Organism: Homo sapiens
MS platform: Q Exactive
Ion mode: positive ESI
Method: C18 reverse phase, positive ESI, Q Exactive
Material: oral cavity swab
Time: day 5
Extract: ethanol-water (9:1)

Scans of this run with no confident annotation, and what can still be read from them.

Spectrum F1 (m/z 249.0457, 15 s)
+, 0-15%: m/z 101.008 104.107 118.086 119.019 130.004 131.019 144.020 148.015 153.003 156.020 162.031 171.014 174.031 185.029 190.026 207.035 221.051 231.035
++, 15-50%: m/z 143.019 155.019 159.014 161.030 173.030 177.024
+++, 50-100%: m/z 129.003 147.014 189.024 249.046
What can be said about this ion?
Neutral losses: C2H4O2 to 189.024.

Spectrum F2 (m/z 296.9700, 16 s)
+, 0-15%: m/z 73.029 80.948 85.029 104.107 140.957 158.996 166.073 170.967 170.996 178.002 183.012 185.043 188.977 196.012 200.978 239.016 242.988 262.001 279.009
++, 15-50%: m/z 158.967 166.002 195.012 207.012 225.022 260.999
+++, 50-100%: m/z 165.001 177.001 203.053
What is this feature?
Likely calcium adduct ion: CaC5H9N2O8S+.

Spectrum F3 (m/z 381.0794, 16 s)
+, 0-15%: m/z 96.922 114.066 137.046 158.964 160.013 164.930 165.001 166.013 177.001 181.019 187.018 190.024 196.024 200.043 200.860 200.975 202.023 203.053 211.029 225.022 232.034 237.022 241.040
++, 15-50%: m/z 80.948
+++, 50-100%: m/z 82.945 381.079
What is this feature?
Tentative composition C12H22KO11+. This scan alone may not settle the call.
